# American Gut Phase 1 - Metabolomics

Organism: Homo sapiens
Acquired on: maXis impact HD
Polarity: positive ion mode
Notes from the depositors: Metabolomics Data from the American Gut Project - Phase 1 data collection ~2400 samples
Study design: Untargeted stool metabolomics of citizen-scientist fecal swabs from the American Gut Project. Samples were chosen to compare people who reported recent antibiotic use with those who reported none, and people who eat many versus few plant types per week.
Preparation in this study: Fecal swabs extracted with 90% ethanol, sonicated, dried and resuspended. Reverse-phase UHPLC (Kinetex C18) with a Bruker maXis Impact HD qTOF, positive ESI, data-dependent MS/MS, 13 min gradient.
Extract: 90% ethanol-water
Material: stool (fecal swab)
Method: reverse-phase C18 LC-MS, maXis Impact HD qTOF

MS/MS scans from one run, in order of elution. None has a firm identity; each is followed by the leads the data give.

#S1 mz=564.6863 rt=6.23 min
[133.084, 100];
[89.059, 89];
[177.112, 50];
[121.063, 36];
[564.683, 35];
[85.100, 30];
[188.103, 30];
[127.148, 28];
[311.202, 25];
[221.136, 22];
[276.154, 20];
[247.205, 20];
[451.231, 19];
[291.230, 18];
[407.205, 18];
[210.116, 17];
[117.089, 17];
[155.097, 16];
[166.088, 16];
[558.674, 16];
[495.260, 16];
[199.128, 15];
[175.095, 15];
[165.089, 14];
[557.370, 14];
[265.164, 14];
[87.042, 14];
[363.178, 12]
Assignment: Low-mass fragments fit 127.148 C9H19+, 89.059 C4H9O2+, 85.100 C6H13+. Commonly read as 89.059 (polyethylene glycol unit), though other structures fit.

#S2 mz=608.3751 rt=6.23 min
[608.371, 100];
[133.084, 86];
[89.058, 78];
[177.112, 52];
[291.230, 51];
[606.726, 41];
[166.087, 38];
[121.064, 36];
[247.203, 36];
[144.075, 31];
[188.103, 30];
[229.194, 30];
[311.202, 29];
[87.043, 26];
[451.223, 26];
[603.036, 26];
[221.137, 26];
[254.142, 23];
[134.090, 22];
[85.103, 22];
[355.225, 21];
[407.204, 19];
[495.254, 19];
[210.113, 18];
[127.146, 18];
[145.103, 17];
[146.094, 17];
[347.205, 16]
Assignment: Low-mass fragments fit 127.146 C9H19+, 89.058 C4H9O2+, 87.043 C4H7O2+. Commonly read as 89.058 (polyethylene glycol unit), though other structures fit.

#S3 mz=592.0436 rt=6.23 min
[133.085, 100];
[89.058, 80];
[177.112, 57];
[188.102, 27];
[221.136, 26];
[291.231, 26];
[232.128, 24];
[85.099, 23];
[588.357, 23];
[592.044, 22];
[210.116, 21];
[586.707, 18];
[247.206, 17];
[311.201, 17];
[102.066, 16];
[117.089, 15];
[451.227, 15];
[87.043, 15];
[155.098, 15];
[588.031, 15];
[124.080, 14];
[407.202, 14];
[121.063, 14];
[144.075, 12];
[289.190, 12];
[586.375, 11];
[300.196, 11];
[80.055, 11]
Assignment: Low-mass fragments fit 89.058 C4H9O2+, 87.043 C4H7O2+, 85.099 C6H13+. Commonly read as 89.058 (polyethylene glycol unit), though other structures fit.

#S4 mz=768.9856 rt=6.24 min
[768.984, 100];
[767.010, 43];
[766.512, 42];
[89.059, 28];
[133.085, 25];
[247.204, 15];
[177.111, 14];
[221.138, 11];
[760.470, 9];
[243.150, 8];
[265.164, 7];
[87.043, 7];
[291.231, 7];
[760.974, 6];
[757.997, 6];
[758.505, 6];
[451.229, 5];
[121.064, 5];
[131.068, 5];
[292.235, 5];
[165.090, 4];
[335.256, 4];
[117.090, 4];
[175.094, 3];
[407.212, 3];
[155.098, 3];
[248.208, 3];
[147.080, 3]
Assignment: Low-mass fragments fit 89.059 C4H9O2+, 87.043 C4H7O2+. Commonly read as 89.059 (polyethylene glycol unit), though other structures fit.

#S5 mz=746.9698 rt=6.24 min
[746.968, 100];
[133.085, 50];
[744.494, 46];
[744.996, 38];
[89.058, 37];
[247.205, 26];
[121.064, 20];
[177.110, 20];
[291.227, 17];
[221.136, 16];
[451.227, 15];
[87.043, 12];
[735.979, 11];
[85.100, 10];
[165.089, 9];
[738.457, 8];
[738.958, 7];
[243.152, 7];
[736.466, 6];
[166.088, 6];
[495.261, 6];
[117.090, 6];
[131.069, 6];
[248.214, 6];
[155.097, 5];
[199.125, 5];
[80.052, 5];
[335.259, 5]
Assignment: Low-mass fragments fit 89.058 C4H9O2+, 87.043 C4H7O2+, 85.100 C6H13+. Commonly read as 89.058 (polyethylene glycol unit), though other structures fit.

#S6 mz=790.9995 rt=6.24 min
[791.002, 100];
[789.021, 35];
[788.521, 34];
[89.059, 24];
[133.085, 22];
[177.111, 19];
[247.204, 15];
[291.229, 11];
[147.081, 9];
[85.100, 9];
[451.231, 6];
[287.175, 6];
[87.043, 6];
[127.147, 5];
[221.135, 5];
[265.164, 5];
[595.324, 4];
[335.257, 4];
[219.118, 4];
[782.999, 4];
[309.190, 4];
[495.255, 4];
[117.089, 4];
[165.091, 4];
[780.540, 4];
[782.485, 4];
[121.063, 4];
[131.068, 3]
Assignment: Low-mass fragments fit 127.147 C9H19+, 89.059 C4H9O2+, 87.043 C4H7O2+, 85.100 C6H13+. Commonly read as 89.059 (polyethylene glycol unit), though other structures fit.

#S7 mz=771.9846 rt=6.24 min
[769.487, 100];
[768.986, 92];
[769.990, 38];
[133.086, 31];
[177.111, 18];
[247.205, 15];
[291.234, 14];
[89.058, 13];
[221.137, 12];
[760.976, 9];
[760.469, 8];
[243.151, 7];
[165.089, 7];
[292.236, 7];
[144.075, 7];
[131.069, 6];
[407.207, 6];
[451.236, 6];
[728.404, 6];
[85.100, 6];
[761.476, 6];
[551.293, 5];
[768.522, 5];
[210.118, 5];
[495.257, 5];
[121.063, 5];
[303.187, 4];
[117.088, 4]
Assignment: Low-mass fragments fit 89.058 C4H9O2+, 85.100 C6H13+.

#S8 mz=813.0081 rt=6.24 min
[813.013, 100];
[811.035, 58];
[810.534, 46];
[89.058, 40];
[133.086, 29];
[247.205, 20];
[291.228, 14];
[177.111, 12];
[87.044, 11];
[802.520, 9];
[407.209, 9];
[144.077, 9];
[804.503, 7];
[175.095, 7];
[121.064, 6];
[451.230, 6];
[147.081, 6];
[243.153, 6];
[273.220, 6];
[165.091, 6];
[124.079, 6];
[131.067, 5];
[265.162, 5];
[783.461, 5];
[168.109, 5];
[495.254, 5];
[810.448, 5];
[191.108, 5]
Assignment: Low-mass fragments fit 89.058 C4H9O2+, 87.044 C4H7O2+. Commonly read as 89.058 (polyethylene glycol unit), though other structures fit.
